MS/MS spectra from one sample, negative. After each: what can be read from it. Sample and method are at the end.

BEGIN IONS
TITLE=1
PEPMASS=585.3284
585.3286 100 C30H49O11- precursor
431.2285 10 C21H35O9-
415.2340 10 C21H35O8-
261.1342 5 C12H21O6-
243.1239 3 C12H19O5-
187.0976 27 C9H15O4-
171.1027 15 C9H15O3-
125.0972 29 C8H13O-
END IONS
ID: Ion formula probably C30H49O11-.

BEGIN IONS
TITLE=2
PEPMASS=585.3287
585.3289 100 C30H49O11- precursor
431.2291 10 C21H35O9-
415.2338 11 C21H35O8-
261.1346 6 C12H21O6-
187.0977 29 C9H15O4-
171.1029 15 C9H15O3-
125.0973 30 C8H13O-
END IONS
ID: Ion formula probably C30H49O11-.

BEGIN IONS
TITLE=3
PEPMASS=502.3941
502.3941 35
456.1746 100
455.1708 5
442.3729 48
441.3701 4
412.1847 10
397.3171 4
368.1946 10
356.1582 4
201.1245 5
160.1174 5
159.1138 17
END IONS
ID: Neutral losses: C2H4O2 to 442.3729. Small ions: 159.1138 C7H15N2O2-.

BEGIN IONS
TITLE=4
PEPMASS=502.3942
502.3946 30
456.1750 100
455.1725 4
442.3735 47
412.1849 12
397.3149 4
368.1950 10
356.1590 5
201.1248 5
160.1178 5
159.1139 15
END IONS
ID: Neutral losses: C2H4O2 to 442.3735. Small ions: 159.1139 C7H15N2O2-.

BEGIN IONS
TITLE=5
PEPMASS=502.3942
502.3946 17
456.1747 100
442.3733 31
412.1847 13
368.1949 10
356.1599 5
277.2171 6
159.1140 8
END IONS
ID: Neutral losses: C2H4O2 to 442.3733. Small ions: 159.1140 C7H15N2O2-.

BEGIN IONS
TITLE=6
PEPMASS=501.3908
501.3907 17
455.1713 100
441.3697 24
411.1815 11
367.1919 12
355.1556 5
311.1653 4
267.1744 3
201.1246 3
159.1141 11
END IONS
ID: Neutral losses: C2H4O2 to 441.3697. Small ions: 159.1141 C7H15N2O2-.

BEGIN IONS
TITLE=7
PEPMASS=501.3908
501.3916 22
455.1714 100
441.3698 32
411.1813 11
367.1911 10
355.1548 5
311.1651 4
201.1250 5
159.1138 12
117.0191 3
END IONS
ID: Neutral losses: C2H4O2 to 441.3698. Small ions: 159.1138 C7H15N2O2-.

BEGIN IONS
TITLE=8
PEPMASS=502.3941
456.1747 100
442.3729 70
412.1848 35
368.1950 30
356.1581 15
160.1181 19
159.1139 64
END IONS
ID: Neutral losses: C2H4O2 to 442.3729. Small ions: 159.1139 C7H15N2O2-.

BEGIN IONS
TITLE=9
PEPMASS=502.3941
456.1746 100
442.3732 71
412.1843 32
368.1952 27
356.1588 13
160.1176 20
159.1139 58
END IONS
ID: Neutral losses: C2H4O2 to 442.3732. Small ions: 159.1139 C7H15N2O2-.

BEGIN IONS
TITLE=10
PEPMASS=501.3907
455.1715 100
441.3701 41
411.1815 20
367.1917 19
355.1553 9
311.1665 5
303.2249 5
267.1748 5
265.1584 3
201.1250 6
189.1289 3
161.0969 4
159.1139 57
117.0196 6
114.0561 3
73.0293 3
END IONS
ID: Neutral losses: C2H4O2 to 441.3701. Small ions: 159.1139 C7H15N2O2-, 117.0196 C4H5O4-.

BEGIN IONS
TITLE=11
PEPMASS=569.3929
569.3924 100 C29H53N4O7- precursor
399.2253 9 C18H31N4O6-
256.2030 4 C13H26N3O2-
201.1247 3 C9H17N2O3-
115.0513 14 C4H7N2O2-
112.9857 14
88.0403 15 C3H6NO2-
73.0405 4 C2H5N2O-
END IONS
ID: Ion formula probably C29H53N4O7-. Confidence 0.68.

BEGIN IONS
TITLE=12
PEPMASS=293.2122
293.2122 100 C18H29O3- precursor
275.2015 23 C18H27O2-
235.1701 10 C15H23O2-
183.1023 25 C10H15O3-
END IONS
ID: A weak lead: FA 18:3;O, C18H30O3, [M-H]-. Confidence 0.53.

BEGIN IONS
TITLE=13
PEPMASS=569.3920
569.3925 100 C29H53N4O7- precursor
399.2249 8 C18H31N4O6-
256.2032 3 C13H26N3O2-
201.1247 3 C9H17N2O3-
115.0514 15 C4H7N2O2-
88.0405 17 C3H6NO2-
73.0406 4 C2H5N2O-
END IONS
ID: Ion formula probably C29H53N4O7-. Confidence 0.68.

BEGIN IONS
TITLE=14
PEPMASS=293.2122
293.2123 100 C18H29O3- precursor
275.2014 20 C18H27O2-
235.1703 6 C15H23O2-
183.1023 27 C10H15O3-
END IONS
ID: A weak lead: FA 18:3;O, C18H30O3, [M-H]-. Confidence 0.53.

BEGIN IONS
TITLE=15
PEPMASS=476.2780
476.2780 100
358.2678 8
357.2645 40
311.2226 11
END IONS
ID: Composition C23H43NO7P-; not identified further. A better scan would help confirm this.

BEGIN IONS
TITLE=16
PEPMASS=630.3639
630.3642 98 C30H53ClN5O7- precursor
594.3875 100 C30H52N5O7-
469.3388 9 C24H45N4O5-
382.2100 6 C17H28N5O5-
320.2339 6 C18H30N3O2-
299.1726 17 C13H23N4O4-
281.1619 8 C13H21N4O3-
165.1033 5 C9H13N2O-
144.0777 5 C5H10N3O2-
88.0405 9 C3H6NO2-
END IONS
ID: C30H53ClN5O7-; most likely C30H53N5O7 as [M+Cl]-. No structure assigned. Class: Peptidomimetics. Confidence 0.86.
Possible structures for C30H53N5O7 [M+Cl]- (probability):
- emericellamide C, CCCCCCCC1OC(=O)C(C)NC(=O)C(C)NC(=O)C(CC(C)C)NC(=O)C(C(C)C)NC(=O)CNC(=O)C1C: 0.10
- emericellamide D, CCCCCCC(C)C1CC(=O)NCC(=O)NC(C(C)C)C(=O)NC(CC(C)C)C(=O)NC(C)C(=O)NC(C)C(=O)O1: 0.06
- not listed: 0.84

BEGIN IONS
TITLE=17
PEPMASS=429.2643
429.2650 100 C26H37O5- precursor
208.0737 14 C11H12O4-•
208.0397 3
177.0555 2 C10H9O3-
176.0473 3 C10H8O3-•
164.0476 3 C9H8O3-•
136.0528 2 C8H8O2-•
END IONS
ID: C26H37O5-; most likely C26H38O5 as [M-H]-. No structure assigned. Class: Prenol lipids. Confidence 0.85.
Possible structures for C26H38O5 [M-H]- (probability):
- COC(=O)C1=C(C)C(C)(CC=C(C)CCC=C(C)CCC2OC2(C)C)C(=O)C(C)=C1O: 0.25
- C=C1CCC(O)C(C)(C)C1CCC(C)=CCC1(C)C(=O)C(C)=C(O)C(C(=O)OC)=C1C: 0.23
- Simplicissin, COC(=O)C1=C(C)C2(C)CC3(OC2=C(C)C1=O)C(C)CCC1C(C)(C)C(O)CCC13C: 0.05
- COC(=O)C1=C(O)C(C)(CC=C(C)CCC=C(C)CCC2OC2(C)C)C(=O)C(C)=C1C: 0.04
- not listed: 0.43

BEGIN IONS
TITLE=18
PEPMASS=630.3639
630.3645 100 C30H53ClN5O7- precursor
594.3878 91 C30H52N5O7-
469.3401 12
313.1885 12 C14H25N4O4-
299.1728 17 C13H23N4O4-
281.1619 9 C13H21N4O3-
88.0403 11 C3H6NO2-
END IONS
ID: C30H53ClN5O7-; most likely C30H53N5O7 as [M+Cl]-. No structure assigned. Class: Peptidomimetics. Confidence 0.87.
Possible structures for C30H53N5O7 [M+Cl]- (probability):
- emericellamide C, CCCCCCCC1OC(=O)C(C)NC(=O)C(C)NC(=O)C(CC(C)C)NC(=O)C(C(C)C)NC(=O)CNC(=O)C1C: 0.10
- emericellamide D, CCCCCCC(C)C1CC(=O)NCC(=O)NC(C(C)C)C(=O)NC(CC(C)C)C(=O)NC(C)C(=O)NC(C)C(=O)O1: 0.06
- not listed: 0.84

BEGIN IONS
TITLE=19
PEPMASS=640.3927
640.3929 55 C31H54N5O9- precursor
632.3610 6
631.3673 6
630.3638 18
595.3900 13
594.3871 40 C30H52N5O7-
455.3320 5
454.3286 20 C24H44N3O5-
431.2661 6
430.2676 28
429.2643 100 C26H37O5-
END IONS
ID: Composition C31H54N5O9-; not identified further. Class: Peptidomimetics. A better scan would help confirm this. Confidence 0.96.
